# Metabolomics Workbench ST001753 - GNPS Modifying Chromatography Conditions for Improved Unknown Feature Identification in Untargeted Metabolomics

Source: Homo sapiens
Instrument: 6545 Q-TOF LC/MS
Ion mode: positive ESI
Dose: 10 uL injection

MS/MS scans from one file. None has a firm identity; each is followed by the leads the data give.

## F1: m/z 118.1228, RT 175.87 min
42.0336	3
44.0497	41	C2H6N+ (C4H10O lost)
45.0340	20	C2H5O+ (C4H11N lost)
46.0658	4	C2H8N+ (C4H8O lost)
55.0544	6	C4H7+ (C2H9NO lost)
58.0653	81	C3H8N+ (C3H8O lost)
59.0732	100
67.9353	6
68.9380	3
71.9281	9
72.0812	28	C4H10N+ (C2H6O lost)
72.9368	28
73.9373	3
74.0968	8	C4H12N+ (C2H4O lost)
85.9378	3
89.9341	4
100.1119	19	C6H14N+ (H2O lost)
118.1225	3	precursor
Call: Likely N,N-Diethylethanolamine, CCN(CC)CCO (C6H15NO, [M+H]+). Confidence 0.79.
Chance of each structure for C6H15NO [M+H]+: N,N-Diethylethanolamine, CCN(CC)CCO 0.79 | other 0.21

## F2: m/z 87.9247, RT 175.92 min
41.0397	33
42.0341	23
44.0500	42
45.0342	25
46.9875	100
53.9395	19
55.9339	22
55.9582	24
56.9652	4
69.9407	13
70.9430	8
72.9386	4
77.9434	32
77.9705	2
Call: Likely inorganic or metal-containing ion. Confidence 0.80.

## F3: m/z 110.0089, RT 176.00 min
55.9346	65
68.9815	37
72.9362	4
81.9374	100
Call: Likely inorganic or metal-containing ion. Confidence 0.80.

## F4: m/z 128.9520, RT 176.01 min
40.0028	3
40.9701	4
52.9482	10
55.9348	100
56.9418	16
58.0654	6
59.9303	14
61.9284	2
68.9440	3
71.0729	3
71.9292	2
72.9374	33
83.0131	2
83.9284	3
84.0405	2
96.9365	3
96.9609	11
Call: Likely inorganic or metal-containing ion. Confidence 0.80.

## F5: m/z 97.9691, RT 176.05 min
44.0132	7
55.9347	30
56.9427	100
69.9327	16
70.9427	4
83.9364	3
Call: Likely inorganic or metal-containing ion. Confidence 0.80.

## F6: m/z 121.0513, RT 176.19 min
52.0185	4	C3H2N+ (C2H3N3 lost)
53.9393	1
60.9868	8
67.0294	18	C3H3N2+ (C2H2N2 lost)
94.0403	64	C4H4N3+ (HCN lost)
121.0509	100	precursor
Call: Likely Purine, c1ncc2nc[nH]c2n1 (C5H4N4, [M+H]+). Class: Diazines. Confidence 0.80.
Chance of each structure for C5H4N4 [M+H]+: Purine, c1ncc2nc[nH]c2n1 0.80 | 4-aminopyrimidine-5-carbonitrile, N#Cc1cncnc1N 0.04 | 1H-pyrrolo[2,3-d]imidazol-5-imine, N=C1C=c2[nH]cnc2=N1 0.03 | other 0.13

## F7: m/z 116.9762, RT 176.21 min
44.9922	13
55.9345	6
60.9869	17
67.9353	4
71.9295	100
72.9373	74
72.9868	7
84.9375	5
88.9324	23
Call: Likely inorganic or metal-containing ion. Confidence 0.80.

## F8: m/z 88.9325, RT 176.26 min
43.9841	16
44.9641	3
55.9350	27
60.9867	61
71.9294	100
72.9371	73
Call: Likely inorganic or metal-containing ion. Confidence 0.80.
